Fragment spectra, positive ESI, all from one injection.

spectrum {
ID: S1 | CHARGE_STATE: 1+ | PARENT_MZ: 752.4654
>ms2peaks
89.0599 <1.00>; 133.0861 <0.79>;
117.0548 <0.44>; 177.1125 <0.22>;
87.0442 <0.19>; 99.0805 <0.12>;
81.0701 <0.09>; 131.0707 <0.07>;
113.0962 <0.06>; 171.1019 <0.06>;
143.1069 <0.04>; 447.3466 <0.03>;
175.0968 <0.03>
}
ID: Tentative composition C33H70NO17+. RT 6.6 min.
Fragment ions: m/z 81.0701 C6H9+ | m/z 87.0442 C4H7O2+ | m/z 89.0599 C4H9O2+ | m/z 99.0805 C6H11O+ | m/z 113.0962 C7H13O+ | m/z 117.0548 C5H9O3+ | m/z 131.0707 C6H11O3+ | m/z 133.0861 C6H13O3+ | m/z 171.1019 C9H15O3+ | m/z 177.1125 C8H17O4+

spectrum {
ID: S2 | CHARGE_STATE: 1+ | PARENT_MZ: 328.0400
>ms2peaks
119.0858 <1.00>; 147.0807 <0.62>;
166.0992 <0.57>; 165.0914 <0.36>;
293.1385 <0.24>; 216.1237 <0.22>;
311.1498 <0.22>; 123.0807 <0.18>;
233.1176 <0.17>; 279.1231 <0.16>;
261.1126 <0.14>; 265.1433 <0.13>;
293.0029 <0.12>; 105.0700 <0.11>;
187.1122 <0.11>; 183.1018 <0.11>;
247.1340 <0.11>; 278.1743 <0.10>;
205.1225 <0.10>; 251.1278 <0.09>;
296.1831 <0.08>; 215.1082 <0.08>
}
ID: Mass differences fit H2O + NH3 to 293.0029. Small ions: 123.0807 C8H11O+, 119.0858 C9H11+, 105.0700 C8H9+. RT 6.9 min.

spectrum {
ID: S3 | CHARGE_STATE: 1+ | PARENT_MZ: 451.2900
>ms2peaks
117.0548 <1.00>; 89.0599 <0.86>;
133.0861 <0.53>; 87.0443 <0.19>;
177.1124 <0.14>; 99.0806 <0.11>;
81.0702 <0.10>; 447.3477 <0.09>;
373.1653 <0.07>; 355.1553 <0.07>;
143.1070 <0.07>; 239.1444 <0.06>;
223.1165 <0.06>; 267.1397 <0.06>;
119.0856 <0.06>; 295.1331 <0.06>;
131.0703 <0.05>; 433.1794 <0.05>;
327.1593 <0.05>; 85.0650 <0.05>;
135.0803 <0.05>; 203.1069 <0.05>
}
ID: Tentative formulas, best first: C22H43O9+ (72% of fragment height). The first would be C22H42O9 as [M+H]+. If C22H43O9+: peaks explained: 239.1444 C17H19O+, 203.1069 C13H15O2+, 177.1124 C8H17O4+, 143.1070 C8H15O2+, 135.0803 C9H11O+, 133.0861 C6H13O3+, 131.0703 C6H11O3+, 119.0856 C9H11+, 117.0548 C5H9O3+, 99.0806 C6H11O+, 89.0599 C4H9O2+, 87.0443 C4H7O2+, 85.0650 C5H9O+, 81.0702 C6H9+. RT 6.7 min.

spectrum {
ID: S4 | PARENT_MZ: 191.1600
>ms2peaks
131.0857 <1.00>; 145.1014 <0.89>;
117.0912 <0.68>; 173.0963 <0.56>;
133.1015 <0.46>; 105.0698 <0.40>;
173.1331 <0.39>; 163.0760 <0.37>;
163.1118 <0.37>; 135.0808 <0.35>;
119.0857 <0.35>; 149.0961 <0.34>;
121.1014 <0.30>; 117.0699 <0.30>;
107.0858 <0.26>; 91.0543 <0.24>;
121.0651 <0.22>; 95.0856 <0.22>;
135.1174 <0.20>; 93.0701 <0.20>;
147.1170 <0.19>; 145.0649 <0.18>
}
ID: Not annotated. RT 6.8 min.

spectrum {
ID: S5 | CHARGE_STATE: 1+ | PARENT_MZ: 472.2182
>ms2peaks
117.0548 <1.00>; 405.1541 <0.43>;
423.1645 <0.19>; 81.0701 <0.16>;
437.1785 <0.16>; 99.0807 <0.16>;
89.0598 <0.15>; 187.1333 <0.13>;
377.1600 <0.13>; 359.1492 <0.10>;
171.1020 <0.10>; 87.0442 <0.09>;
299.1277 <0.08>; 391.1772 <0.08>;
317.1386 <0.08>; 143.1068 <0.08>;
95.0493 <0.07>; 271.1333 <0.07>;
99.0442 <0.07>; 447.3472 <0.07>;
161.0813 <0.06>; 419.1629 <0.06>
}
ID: Ion C22H34NO10+, likely [M+NH4]+ of C22H30O10; structure open. RT 6.8 min.
Fragment ions: m/z 81.0701 C6H9+ | m/z 87.0442 C4H7O2+ | m/z 89.0598 C4H9O2+ | m/z 95.0493 C6H7O+ | m/z 99.0442 C5H7O2+ | m/z 99.0807 C6H11O+ | m/z 117.0548 C5H9O3+ | m/z 143.1068 C8H15O2+ | m/z 161.0813 C7H13O4+ | m/z 171.1020 C9H15O3+ | m/z 187.1333 C10H19O3+ | m/z 359.1492 C20H23O6+ | m/z 377.1600 C20H25O7+ loss of C2H9NO3 | m/z 391.1772 C21H27O7+ loss of CH7NO3 | m/z 405.1541 C21H25O8+ loss of CH9NO2 | m/z 423.1645 C21H27O9+ loss of CH7NO

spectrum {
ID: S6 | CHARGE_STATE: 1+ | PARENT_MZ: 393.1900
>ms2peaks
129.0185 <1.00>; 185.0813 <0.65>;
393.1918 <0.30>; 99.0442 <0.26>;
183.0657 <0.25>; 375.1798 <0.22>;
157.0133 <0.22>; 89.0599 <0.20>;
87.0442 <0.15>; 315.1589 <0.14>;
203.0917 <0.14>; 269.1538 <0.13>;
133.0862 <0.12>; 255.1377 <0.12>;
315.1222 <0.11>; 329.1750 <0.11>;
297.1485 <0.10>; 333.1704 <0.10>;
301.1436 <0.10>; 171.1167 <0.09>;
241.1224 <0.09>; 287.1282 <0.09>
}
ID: Tentative composition C21H29O7+. RT 6.7 min.
Fragment ions: m/z 87.0442 C4H7O2+ | m/z 89.0599 C4H9O2+ | m/z 99.0442 C5H7O2+ | m/z 129.0185 C5H5O4+ | m/z 133.0862 C6H13O3+ | m/z 157.0133 C6H5O5+ | m/z 171.1167 C13H15+ | m/z 183.0657 C9H11O4+ | m/z 185.0813 C9H13O4+ | m/z 203.0917 C9H15O5+ | m/z 241.1224 C16H17O2+ | m/z 255.1377 C17H19O2+ | m/z 269.1538 C18H21O2+ | m/z 287.1282 C17H19O4+ | m/z 297.1485 C19H21O3+ loss of C2H8O4 | m/z 301.1436 C18H21O4+ loss of C3H8O3 | m/z 315.1222 C18H19O5+ loss of C3H10O2 | m/z 315.1589 C19H23O4+ loss of C2H6O3 | m/z 329.1750 C20H25O4+ loss of CH2O2 + H2O | m/z 333.1704 C19H25O5+ loss of C2H4O2 | m/z 375.1798 C21H27O6+ loss of H2O | m/z 393.1918 precursor

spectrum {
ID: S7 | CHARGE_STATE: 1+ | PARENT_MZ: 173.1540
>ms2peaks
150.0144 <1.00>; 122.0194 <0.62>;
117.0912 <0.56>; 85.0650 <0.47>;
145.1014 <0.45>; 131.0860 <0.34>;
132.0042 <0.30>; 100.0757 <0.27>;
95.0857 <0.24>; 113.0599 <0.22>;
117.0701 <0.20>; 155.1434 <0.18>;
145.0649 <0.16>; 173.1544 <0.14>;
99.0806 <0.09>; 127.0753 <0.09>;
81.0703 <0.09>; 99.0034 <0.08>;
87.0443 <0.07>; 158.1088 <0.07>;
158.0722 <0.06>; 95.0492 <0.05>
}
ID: Ion C10H21O2+, likely [M+H]+ of C10H20O2; structure open. RT 6.9 min.

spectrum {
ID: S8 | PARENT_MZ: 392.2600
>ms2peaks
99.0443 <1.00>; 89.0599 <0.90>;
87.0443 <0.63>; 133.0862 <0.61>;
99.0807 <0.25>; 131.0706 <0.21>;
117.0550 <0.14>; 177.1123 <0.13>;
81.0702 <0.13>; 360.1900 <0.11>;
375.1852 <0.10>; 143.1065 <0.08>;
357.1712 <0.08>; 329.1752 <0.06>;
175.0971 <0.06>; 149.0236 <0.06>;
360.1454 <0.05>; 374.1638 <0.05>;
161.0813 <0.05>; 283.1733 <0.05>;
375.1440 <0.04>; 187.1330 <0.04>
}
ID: Small ions: 133.0862 C6H13O3+, 131.0706 C6H11O3+, 117.0550 C5H9O3+, 99.0807 C6H11O+, 99.0443 C5H7O2+, 89.0599 C4H9O2+, 87.0443 C4H7O2+, 81.0702 C6H9+. Commonly read as 133.0862 (polyethylene glycol unit), 89.0599 (polyethylene glycol unit), though other structures fit. RT 6.6 min.

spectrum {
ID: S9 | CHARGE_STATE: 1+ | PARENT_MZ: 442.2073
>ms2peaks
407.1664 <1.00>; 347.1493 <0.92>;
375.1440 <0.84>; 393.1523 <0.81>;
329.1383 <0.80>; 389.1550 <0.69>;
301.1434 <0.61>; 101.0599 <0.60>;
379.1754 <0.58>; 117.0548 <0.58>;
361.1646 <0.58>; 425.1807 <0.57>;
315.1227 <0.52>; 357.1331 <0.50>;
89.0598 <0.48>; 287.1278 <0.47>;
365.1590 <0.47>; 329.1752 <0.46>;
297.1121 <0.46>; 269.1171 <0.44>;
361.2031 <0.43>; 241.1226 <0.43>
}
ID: Ion C21H32NO9+, likely [M+NH4]+ of C21H28O9; structure open. RT 6.7 min.
Fragment ions: m/z 89.0598 C4H9O2+ | m/z 101.0599 C5H9O2+ | m/z 117.0548 C5H9O3+ | m/z 241.1226 C16H17O2+ | m/z 297.1121 C18H17O4+ | m/z 301.1434 C18H21O4+ | m/z 315.1227 C18H19O5+ | m/z 329.1383 C19H21O5+ | m/z 329.1752 C20H25O4+ | m/z 347.1493 C19H23O6+ loss of C2H9NO3 | m/z 357.1331 C20H21O6+ loss of CH11NO3 | m/z 361.1646 C20H25O6+ loss of CH7NO3 | m/z 365.1590 C19H25O7+ loss of C2H7NO2 | m/z 375.1440 C20H23O7+ loss of CH9NO2 | m/z 379.1754 C20H27O7+ loss of CH5NO2 | m/z 425.1807 C21H29O9+ loss of NH3

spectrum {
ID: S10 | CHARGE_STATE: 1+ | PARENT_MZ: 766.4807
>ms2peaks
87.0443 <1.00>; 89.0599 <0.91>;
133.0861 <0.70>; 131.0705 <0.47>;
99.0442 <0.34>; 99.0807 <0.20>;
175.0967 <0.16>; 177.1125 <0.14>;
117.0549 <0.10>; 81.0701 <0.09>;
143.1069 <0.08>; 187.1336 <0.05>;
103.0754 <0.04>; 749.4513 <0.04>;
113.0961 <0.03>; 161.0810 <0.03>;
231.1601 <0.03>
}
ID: Ion C34H72NO17+, likely [M+NH4]+ of C34H68O17; structure open. RT 6.6 min.
Fragment ions: m/z 81.0701 C6H9+ | m/z 87.0443 C4H7O2+ | m/z 89.0599 C4H9O2+ | m/z 99.0442 C5H7O2+ | m/z 99.0807 C6H11O+ | m/z 103.0754 C5H11O2+ | m/z 117.0549 C5H9O3+ | m/z 131.0705 C6H11O3+ | m/z 133.0861 C6H13O3+ | m/z 143.1069 C8H15O2+ | m/z 175.0967 C8H15O4+ | m/z 177.1125 C8H17O4+ | m/z 187.1336 C10H19O3+

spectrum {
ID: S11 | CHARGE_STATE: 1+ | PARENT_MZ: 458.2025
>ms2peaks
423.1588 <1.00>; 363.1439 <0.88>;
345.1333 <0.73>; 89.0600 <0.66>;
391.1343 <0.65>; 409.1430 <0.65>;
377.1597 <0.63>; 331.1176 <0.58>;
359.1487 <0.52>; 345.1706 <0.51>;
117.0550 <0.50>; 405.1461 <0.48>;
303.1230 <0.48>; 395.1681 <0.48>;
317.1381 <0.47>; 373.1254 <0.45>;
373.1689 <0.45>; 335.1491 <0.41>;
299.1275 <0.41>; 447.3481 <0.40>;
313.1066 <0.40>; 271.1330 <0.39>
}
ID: The ion is C21H32NO10+. A better scan would help confirm this. RT 6.5 min.
Fragment ions: m/z 89.0600 C4H9O2+ | m/z 117.0550 C5H9O3+ | m/z 299.1275 C18H19O4+ | m/z 313.1066 C18H17O5+ | m/z 317.1381 C18H21O5+ | m/z 331.1176 C18H19O6+ | m/z 335.1491 C18H23O6+ | m/z 345.1333 C19H21O6+ | m/z 345.1706 C20H25O5+ | m/z 359.1487 C20H23O6+ loss of CH9NO4 | m/z 363.1439 C19H23O7+ loss of C2H9NO3 | m/z 377.1597 C20H25O7+ loss of CH7NO3

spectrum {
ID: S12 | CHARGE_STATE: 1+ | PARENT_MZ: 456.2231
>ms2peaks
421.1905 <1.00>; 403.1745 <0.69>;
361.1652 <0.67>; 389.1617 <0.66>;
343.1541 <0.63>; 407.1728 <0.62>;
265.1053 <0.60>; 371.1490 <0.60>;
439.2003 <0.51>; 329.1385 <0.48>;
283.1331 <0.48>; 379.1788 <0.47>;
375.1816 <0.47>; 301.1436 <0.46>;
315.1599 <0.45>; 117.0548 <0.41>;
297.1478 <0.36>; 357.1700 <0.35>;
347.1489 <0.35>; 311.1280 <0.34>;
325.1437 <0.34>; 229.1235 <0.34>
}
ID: The ion is C22H34NO9+. RT 6.7 min.
Fragment ions: m/z 117.0548 C5H9O3+ | m/z 229.1235 C15H17O2+ | m/z 297.1478 C19H21O3+ | m/z 311.1280 C19H19O4+ | m/z 315.1599 C19H23O4+ | m/z 325.1437 C20H21O4+ | m/z 329.1385 C19H21O5+ | m/z 343.1541 C20H23O5+ | m/z 347.1489 C19H23O6+ | m/z 357.1700 C21H25O5+ loss of CH9NO4 | m/z 361.1652 C20H25O6+ loss of C2H9NO3 | m/z 371.1490 C21H23O6+ loss of CH11NO3 | m/z 375.1816 C21H27O6+ loss of CH7NO3 | m/z 389.1617 C21H25O7+ loss of CH9NO2 | m/z 403.1745 C22H27O7+ loss of 2 H2O + NH3

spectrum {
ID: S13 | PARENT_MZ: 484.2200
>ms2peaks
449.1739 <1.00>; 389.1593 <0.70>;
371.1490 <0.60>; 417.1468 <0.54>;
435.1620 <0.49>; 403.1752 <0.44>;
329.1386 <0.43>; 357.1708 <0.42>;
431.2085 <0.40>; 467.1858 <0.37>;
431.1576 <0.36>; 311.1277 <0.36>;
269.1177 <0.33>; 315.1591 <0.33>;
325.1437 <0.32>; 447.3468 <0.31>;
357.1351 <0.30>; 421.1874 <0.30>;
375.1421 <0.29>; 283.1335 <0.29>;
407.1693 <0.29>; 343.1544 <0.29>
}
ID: Ion C23H34NO10+, likely [M+NH4]+ of C23H30O10; structure open. RT 6.8 min.
Fragment ions: m/z 315.1591 C19H23O4+ | m/z 325.1437 C20H21O4+ | m/z 343.1544 C20H23O5+ | m/z 357.1351 C20H21O6+ | m/z 357.1708 C21H25O5+ | m/z 371.1490 C21H23O6+ | m/z 389.1593 C21H25O7+ loss of C2H9NO3 | m/z 403.1752 C22H27O7+ loss of CH7NO3 | m/z 407.1693 C21H27O8+ loss of C2H7NO2 | m/z 421.1874 C22H29O8+ loss of CH5NO2

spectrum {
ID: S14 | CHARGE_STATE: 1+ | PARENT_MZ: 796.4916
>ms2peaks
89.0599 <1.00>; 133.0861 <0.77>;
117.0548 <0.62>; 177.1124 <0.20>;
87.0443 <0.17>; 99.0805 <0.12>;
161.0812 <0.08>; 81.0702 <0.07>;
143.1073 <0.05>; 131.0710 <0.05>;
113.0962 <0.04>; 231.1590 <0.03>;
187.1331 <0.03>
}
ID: Tentative composition C35H74NO18+. RT 6.6 min.
Fragment ions: m/z 81.0702 C6H9+ | m/z 87.0443 C4H7O2+ | m/z 89.0599 C4H9O2+ | m/z 99.0805 C6H11O+ | m/z 113.0962 C7H13O+ | m/z 117.0548 C5H9O3+ | m/z 131.0710 C6H11O3+ | m/z 133.0861 C6H13O3+ | m/z 143.1073 C8H15O2+ | m/z 161.0812 C7H13O4+ | m/z 177.1124 C8H17O4+

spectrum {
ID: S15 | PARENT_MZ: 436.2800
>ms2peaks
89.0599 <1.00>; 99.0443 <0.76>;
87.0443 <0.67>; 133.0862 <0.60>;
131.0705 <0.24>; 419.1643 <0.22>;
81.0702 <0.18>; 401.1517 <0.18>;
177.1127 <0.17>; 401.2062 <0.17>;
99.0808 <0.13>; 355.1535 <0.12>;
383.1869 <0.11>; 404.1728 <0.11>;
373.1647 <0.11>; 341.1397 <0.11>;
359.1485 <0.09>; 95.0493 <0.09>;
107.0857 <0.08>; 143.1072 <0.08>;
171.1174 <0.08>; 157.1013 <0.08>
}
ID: Small ions: 171.1174 C13H15+, 157.1013 C12H13+, 143.1072 C8H15O2+, 133.0862 C6H13O3+, 131.0705 C6H11O3+, 107.0857 C8H11+, 99.0808 C6H11O+, 99.0443 C5H7O2+, 95.0493 C6H7O+, 89.0599 C4H9O2+, 87.0443 C4H7O2+, 81.0702 C6H9+. Commonly read as 133.0862 (polyethylene glycol unit), 89.0599 (polyethylene glycol unit), though other structures fit. RT 6.9 min.

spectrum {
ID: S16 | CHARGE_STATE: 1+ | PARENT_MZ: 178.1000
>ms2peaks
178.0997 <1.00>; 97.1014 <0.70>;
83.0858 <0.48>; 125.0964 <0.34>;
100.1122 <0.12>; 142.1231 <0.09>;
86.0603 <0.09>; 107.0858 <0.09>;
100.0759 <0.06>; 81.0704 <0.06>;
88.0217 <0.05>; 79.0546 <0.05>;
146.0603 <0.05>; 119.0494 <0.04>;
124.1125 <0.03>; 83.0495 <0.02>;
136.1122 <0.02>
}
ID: [M+H]+ of C8H16ClNO; best candidate, uncertain: 8-chlorooctanamide, NC(=O)CCCCCCCCl. Likely class: Fatty Acyls. RT 6.6 min.
Fragment ions: m/z 79.0546 C6H7+ loss of C2H10ClNO | m/z 81.0704 C6H9+ loss of C2H8ClNO | m/z 83.0858 C6H11+ loss of C2H6ClNO | m/z 86.0603 C4H8NO+ loss of C4H9Cl | m/z 97.1014 C7H13+ loss of CH4ClNO | m/z 100.0759 C5H10NO+ loss of C3H7Cl | m/z 100.1122 C6H14N+ loss of C2H3ClO | m/z 124.1125 C8H14N+ loss of H3ClO | m/z 142.1231 C8H16NO+ loss of HCl | m/z 178.0997 precursor
Structure candidates for C8H16ClNO [M+H]+, most likely first: 8-chlorooctanamide, NC(=O)CCCCCCCCl 64% | something else 36%

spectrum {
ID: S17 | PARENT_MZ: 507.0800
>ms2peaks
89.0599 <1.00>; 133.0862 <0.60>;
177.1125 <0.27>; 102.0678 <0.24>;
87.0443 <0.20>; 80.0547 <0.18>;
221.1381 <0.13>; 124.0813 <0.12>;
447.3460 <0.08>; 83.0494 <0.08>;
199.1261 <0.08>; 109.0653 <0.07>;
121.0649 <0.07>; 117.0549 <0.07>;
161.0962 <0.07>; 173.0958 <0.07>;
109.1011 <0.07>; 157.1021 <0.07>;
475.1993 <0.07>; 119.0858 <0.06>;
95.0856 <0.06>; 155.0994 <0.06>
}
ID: Small ions: 157.1021 C12H13+, 133.0862 C6H13O3+, 121.0649 C8H9O+, 119.0858 C9H11+, 117.0549 C5H9O3+, 109.1011 C8H13+, 109.0653 C7H9O+, 95.0856 C7H11+, 89.0599 C4H9O2+, 87.0443 C4H7O2+, 83.0494 C5H7O+. Commonly read as 133.0862 (polyethylene glycol unit), 89.0599 (polyethylene glycol unit), though other structures fit. RT 6.7 min.

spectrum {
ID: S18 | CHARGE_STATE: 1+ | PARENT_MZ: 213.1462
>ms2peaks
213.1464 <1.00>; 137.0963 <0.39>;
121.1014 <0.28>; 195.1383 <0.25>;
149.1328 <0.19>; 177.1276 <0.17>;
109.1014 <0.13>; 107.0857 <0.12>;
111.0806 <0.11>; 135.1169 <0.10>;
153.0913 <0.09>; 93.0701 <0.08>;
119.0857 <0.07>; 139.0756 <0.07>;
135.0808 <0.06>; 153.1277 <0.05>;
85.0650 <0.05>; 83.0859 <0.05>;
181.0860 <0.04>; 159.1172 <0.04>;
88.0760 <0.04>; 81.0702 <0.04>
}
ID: The ion is C10H22NaO3+. This ion alone may not settle the call. RT 6.7 min.

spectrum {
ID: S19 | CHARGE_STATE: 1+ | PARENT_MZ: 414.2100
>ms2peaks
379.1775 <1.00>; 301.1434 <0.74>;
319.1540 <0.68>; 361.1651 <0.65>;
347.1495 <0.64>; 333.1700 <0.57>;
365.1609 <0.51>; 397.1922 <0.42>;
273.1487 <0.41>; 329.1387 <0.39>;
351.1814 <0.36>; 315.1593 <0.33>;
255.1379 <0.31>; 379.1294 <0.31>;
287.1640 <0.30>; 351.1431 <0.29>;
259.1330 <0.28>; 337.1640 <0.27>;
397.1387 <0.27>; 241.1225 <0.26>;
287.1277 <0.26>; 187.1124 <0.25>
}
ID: Ion C20H32NO8+, likely [M+NH4]+ of C20H28O8; structure open. RT 6.5 min.
Fragment ions: m/z 187.1124 C13H15O+ | m/z 255.1379 C17H19O2+ | m/z 273.1487 C17H21O3+ | m/z 287.1277 C17H19O4+ | m/z 287.1640 C18H23O3+ | m/z 301.1434 C18H21O4+ | m/z 315.1593 C19H23O4+ loss of CH9NO4 | m/z 319.1540 C18H23O5+ loss of C2H9NO3 | m/z 329.1387 C19H21O5+ loss of CH11NO3 | m/z 333.1700 C19H25O5+ loss of CH7NO3 | m/z 337.1640 C18H25O6+ loss of C2H7NO2 | m/z 347.1495 C19H23O6+ loss of CH9NO2 | m/z 351.1431 C18H23O7+ loss of C2H9NO | m/z 351.1814 C19H27O6+ loss of CH5NO2 | m/z 361.1651 C20H25O6+ loss of 2 H2O + NH3 | m/z 365.1609 C19H25O7+ loss of CH7NO

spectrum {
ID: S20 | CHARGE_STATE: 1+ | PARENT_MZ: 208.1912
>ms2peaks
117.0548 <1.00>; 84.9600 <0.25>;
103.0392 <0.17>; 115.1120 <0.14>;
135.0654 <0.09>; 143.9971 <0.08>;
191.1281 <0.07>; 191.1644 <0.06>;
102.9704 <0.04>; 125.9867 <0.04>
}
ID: Ion C10H26NO3+, likely [M+NH4]+ of C10H22O3; structure open. Much of the strong signal is not assigned to this ion. RT 6.9 min.

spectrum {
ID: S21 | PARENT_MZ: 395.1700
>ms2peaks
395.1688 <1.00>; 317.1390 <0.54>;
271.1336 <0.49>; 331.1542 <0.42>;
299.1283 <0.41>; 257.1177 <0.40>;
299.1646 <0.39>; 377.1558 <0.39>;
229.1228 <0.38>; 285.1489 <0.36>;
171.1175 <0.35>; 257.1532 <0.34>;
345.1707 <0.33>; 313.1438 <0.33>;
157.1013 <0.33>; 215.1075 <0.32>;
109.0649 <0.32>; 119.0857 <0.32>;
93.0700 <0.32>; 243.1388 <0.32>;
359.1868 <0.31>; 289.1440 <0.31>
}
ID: Tentative composition C20H27O8+. RT 6.8 min.
Fragment ions: m/z 93.0700 C7H9+ | m/z 109.0649 C7H9O+ | m/z 119.0857 C9H11+ | m/z 157.1013 C12H13+ | m/z 171.1175 C13H15+ | m/z 215.1075 C14H15O2+ | m/z 229.1228 C15H17O2+ | m/z 243.1388 C16H19O2+ | m/z 257.1177 C16H17O3+ | m/z 257.1532 C17H21O2+ | m/z 271.1336 C17H19O3+ | m/z 285.1489 C18H21O3+ | m/z 289.1440 C17H21O4+ | m/z 299.1283 C18H19O4+ loss of C2H8O4 | m/z 299.1646 C19H23O3+ loss of CH4O5 | m/z 313.1438 C19H21O4+ loss of CH6O4 | m/z 317.1390 C18H21O5+ loss of C2H6O3 | m/z 331.1542 C19H23O5+ loss of CH2O2 + H2O | m/z 395.1688 precursor

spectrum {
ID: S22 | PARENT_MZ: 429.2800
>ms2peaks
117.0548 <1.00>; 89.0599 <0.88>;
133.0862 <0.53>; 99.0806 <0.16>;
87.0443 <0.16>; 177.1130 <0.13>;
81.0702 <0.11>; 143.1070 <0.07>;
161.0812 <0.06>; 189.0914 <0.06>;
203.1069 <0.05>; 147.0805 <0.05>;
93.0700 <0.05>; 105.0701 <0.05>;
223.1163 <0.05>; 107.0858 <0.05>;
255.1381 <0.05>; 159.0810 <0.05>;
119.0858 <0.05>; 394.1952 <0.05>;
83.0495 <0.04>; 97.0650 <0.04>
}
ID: Small ions: 161.0812 C7H13O4+, 143.1070 C8H15O2+, 133.0862 C6H13O3+, 117.0548 C5H9O3+, 99.0806 C6H11O+, 93.0700 C7H9+, 89.0599 C4H9O2+, 87.0443 C4H7O2+, 81.0702 C6H9+. Commonly read as 133.0862 (polyethylene glycol unit), 89.0599 (polyethylene glycol unit), though other structures fit. RT 6.6 min.

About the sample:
Source given for the study: environmental samples
Mass spectrometer: Q Exactive
This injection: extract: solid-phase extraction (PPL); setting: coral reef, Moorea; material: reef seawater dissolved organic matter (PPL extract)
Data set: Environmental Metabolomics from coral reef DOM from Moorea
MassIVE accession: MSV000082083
